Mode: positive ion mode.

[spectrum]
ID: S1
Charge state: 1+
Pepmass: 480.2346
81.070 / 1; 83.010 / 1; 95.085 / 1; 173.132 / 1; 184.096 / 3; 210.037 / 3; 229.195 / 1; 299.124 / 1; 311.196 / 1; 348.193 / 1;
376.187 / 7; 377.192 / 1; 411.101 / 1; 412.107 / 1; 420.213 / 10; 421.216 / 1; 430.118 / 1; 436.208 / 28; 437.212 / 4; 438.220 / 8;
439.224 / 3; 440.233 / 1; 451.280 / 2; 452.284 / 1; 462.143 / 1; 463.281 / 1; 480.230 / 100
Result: Mass differences fit C2H4O2 to 420.213. Candidate ion formulas, none certain: C21H39NO9P+ (score 0.33, explains 56%). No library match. Elutes at 349 s.

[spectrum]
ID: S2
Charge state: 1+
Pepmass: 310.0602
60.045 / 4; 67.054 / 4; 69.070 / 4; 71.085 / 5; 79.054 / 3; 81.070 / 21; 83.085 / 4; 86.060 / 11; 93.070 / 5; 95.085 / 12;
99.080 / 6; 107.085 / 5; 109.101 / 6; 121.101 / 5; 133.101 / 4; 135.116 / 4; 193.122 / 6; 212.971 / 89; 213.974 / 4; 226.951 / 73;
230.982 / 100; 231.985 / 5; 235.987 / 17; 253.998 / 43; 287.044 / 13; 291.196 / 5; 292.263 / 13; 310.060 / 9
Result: Reads as inorganic or metal-containing ion. Estimated probability 0.80. Elutes at 351 s.

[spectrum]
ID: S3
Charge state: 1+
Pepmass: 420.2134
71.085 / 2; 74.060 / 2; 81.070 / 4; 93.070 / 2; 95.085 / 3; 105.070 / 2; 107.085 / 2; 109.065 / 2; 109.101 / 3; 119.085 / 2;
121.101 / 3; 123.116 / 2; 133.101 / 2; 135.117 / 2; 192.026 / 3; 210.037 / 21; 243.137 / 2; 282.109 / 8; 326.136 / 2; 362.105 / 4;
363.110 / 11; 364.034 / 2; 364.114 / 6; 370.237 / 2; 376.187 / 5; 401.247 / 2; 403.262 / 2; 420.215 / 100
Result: Fragments with one fitting formula: 135.117 C10H15+, 133.101 C10H13+, 123.116 C9H15+, 121.101 C9H13+, 119.085 C9H11+, 109.101 C8H13+, 109.065 C7H9O+, 107.085 C8H11+, 105.070 C8H9+, 95.085 C7H11+, 93.070 C7H9+, 81.070 C6H9+, 74.060 C3H8NO+, 71.085 C5H11+. No formula scored well. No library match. Elutes at 356 s.

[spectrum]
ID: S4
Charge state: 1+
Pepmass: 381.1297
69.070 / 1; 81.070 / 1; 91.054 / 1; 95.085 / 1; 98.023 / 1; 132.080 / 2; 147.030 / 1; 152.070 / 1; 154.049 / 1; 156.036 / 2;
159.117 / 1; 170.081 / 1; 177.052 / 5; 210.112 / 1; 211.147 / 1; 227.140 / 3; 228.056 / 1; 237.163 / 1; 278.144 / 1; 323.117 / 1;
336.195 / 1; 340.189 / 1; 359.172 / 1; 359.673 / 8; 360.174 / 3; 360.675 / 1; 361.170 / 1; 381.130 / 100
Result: C20H22NaO6+; most likely C20H22O6 as [M+Na]+. No structure assigned. Elutes at 361 s.

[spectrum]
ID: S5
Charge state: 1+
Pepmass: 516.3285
220.094 / 100 [C10H15NNaO3+]; 221.097 / 5; 319.223 / 65 [C18H32NaO3+]; 320.226 / 6; 420.097 / 4; 476.158 / 3; 516.329 / 39 [C28H47NNaO6+ (precursor)]
Result: C28H47NNaO6+; most likely C28H47NO6 as [M+Na]+. No structure assigned. Estimated probability 0.81. Elutes at 353 s.

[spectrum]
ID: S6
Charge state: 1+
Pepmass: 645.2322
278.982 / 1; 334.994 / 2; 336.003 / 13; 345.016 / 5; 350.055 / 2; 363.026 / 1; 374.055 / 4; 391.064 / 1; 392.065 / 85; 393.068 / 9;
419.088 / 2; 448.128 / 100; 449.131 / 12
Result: Tentative composition C33H39O13+. What was isolated is the M+2 isotope of that ion. Elutes at 354 s.

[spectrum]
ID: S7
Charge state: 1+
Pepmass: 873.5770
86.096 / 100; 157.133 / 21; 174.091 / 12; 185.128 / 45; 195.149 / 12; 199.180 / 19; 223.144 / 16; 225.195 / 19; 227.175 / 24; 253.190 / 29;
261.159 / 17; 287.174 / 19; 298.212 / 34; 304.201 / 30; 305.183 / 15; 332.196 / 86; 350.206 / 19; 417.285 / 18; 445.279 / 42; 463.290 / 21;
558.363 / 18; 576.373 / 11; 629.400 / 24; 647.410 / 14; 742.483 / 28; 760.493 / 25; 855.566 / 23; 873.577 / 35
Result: Mass differences fit H2O to 855.566. Fragments with one fitting formula: 157.133 C8H17N2O+, 86.096 C5H12N+. Commonly read as 86.096 (leucine or isoleucine immonium), though other structures fit. No formula scored well. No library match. Elutes at 352 s.

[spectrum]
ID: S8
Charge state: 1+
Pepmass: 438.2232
69.070 / 5 [C5H9+]; 81.070 / 1 [C6H9+]; 93.070 / 1 [C7H9+]; 95.085 / 1 [C7H11+]; 105.070 / 2 [C8H9+]; 107.049 / 2 [C7H7O+]; 107.085 / 2 [C8H11+]; 109.101 / 2 [C8H13+]; 121.065 / 1 [C8H9O+]; 121.101 / 2 [C9H13+];
142.047 / 3 [C4H9NNaO3+]; 145.101 / 1 [C11H13+]; 161.132 / 2 [C12H17+]; 163.111 / 2 [C11H15O+]; 173.096 / 1 [C12H13O+]; 174.067 / 2 [C11H10O2+•]; 203.106 / 1 [C13H15O2+]; 210.112 / 4 [C11H16NO3+]; 227.179 / 1 [C17H23+]; 283.169 / 2 [C19H23O2+];
284.176 / 2 [C19H24O2+•]; 337.176 / 3 [C20H26NaO3+]; 367.225 / 2 [C24H31O3+]; 370.237 / 4 [C23H32NO3+]; 394.198 / 2 [C22H29NNaO4+]; 398.232 / 1 [C24H32NO4+]; 421.273 / 2; 438.226 / 100 [C24H33NNaO5+ (precursor)]
Result: C24H33NNaO5+; most likely C24H33NO5 as [M+Na]+. No structure assigned. This ion alone may not settle the call. Estimated probability 0.73. Elutes at 355 s.

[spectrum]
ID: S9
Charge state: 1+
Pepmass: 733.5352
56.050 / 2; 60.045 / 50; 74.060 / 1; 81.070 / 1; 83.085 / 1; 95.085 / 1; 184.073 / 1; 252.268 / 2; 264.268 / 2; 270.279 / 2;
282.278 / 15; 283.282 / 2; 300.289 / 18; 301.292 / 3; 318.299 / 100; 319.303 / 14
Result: Fragments with one fitting formula: 60.045 C2H6NO+. Candidate ion formulas, none certain: C42H73N2O8+ (score 0.27, explains 84%). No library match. Elutes at 356 s.

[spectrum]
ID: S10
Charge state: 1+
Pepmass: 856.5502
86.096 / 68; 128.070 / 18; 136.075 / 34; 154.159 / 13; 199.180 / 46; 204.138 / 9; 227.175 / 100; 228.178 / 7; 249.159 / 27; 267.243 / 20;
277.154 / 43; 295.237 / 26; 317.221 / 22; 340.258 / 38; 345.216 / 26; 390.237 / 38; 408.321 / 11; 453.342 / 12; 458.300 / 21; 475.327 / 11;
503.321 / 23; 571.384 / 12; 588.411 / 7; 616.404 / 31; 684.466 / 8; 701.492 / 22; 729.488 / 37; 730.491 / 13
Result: Fragments with one fitting formula: 154.159 C10H20N+, 136.075 C8H10NO+, 128.070 C6H10NO2+, 86.096 C5H12N+. Commonly read as 136.075 (tyrosine immonium), 86.096 (leucine or isoleucine immonium), though other structures fit. No formula scored well. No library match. Elutes at 352 s.

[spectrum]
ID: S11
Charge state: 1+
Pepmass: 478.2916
69.070 / 1; 95.085 / 1; 98.060 / 1; 306.278 / 100 [C20H36NO+]; 307.282 / 12; 392.065 / 1; 436.208 / 4; 437.206 / 4; 438.224 / 21
Result: [M+H]+ of C23H44NO7P; a weak lead is GP-NAE 18:2, CCCCCC=CCC=CCCCCCCCC(=O)NCCOP(=O)(O)OCC(O)CO or something close to it. Class: Glycerophospholipids. Estimated probability 0.68. Elutes at 357 s.
Candidates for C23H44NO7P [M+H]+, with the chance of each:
- GP-NAE 18:2, CCCCCC=CCC=CCCCCCCCC(=O)NCCOP(=O)(O)OCC(O)CO (68%)
- other (32%)

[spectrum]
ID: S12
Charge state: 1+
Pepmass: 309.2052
67.054 / 8 [C5H7+]; 71.085 / 55 [C5H11+]; 81.070 / 23 [C6H9+]; 86.060 / 10; 95.049 / 14 [C6H7O+]; 95.085 / 18 [C7H11+]; 99.080 / 80 [C6H11O+]; 107.049 / 10 [C7H7O+]; 107.085 / 9 [C8H11+]; 123.080 / 13 [C8H11O+];
131.085 / 9 [C10H11+]; 145.101 / 8 [C11H13+]; 147.117 / 9 [C11H15+]; 151.111 / 26 [C10H15O+]; 175.111 / 33 [C12H15O+]; 177.091 / 13 [C11H13O2+]; 179.106 / 19 [C11H15O2+]; 193.122 / 59 [C12H17O2+]; 212.971 / 87; 226.951 / 66;
230.982 / 100; 235.987 / 16; 245.189 / 22 [C17H25O+]; 253.998 / 45; 273.184 / 14 [C18H25O2+]; 287.044 / 15; 291.195 / 42 [C18H27O3+]; 292.263 / 14
Result: Tentative composition C18H29O4+. Estimated probability 0.60. Elutes at 353 s.

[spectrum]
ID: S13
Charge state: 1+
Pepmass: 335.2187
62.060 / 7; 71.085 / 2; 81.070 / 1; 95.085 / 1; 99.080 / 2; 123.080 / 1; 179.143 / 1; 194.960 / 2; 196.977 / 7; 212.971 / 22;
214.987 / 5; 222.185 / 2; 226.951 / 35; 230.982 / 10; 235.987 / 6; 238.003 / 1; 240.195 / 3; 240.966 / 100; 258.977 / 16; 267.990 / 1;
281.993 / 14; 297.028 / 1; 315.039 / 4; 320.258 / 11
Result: Tentative composition C18H32NaO4+. This scan alone may not settle the call. Much of the strong signal is not assigned to this ion. Elutes at 349 s.

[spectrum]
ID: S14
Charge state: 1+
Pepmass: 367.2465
55.054 / 6 [C4H7+]; 67.054 / 12 [C5H7+]; 69.070 / 12 [C5H9+]; 71.085 / 25 [C5H11+]; 79.054 / 6 [C6H7+]; 81.070 / 14 [C6H9+]; 83.085 / 7 [C6H11+]; 93.070 / 8 [C7H9+]; 95.049 / 5 [C6H7O+]; 95.085 / 9 [C7H11+];
97.101 / 11 [C7H13+]; 99.080 / 23 [C6H11O+]; 107.085 / 10 [C8H11+]; 109.101 / 8 [C8H13+]; 121.101 / 6 [C9H13+]; 125.096 / 9 [C8H13O+]; 133.101 / 6 [C10H13+]; 153.091 / 5 [C9H13O2+]; 168.101 / 14; 169.105 / 12;
189.112 / 5 [C9H17O4+]; 198.112 / 53; 199.115 / 57; 200.117 / 9; 275.200 / 10 [C18H27O2+]; 293.210 / 100 [C18H29O3+]; 294.214 / 11; 367.247 / 57 [C21H35O5+ (precursor)]
Result: Tentative composition C21H35O5+. Estimated probability 0.78. Elutes at 351 s.

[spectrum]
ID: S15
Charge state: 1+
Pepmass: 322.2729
60.045 / 28 [C2H6NO+]; 61.048 / 8; 62.060 / 100 [C2H8NO+]; 67.054 / 8 [C5H7+]; 69.070 / 5 [C5H9+]; 79.054 / 5 [C6H7+]; 81.070 / 13 [C6H9+]; 83.085 / 6 [C6H11+]; 93.070 / 9 [C7H9+]; 95.085 / 13 [C7H11+];
99.080 / 4 [C6H11O+]; 107.085 / 8 [C8H11+]; 109.101 / 8 [C8H13+]; 119.085 / 4 [C9H11+]; 121.101 / 8 [C9H13+]; 131.085 / 4 [C10H11+]; 133.101 / 4; 135.117 / 6 [C10H15+]; 147.116 / 4; 163.148 / 4;
243.210 / 6 [C18H27+]; 261.221 / 9 [C18H29O+]; 272.080 / 5; 276.073 / 5; 285.288 / 6; 303.297 / 8; 304.263 / 3; 322.273 / 28 [C20H36NO2+ (precursor)]
Result: Tentatively the lipid NAE 18:3 (C20H35NO2, [M+H]+). Estimated probability 0.95. Elutes at 355 s.

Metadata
Organism or sample type: Alternaria
Instrument: Q Exactive
Study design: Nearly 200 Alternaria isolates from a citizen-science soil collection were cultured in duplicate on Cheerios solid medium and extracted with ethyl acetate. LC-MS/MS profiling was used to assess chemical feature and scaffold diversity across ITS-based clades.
Extract: ethyl acetate
Method: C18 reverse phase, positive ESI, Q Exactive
Material: fungal culture extract
Time: 3 weeks
Data set: Chemical and Genetic Fungal Diversity
Accession: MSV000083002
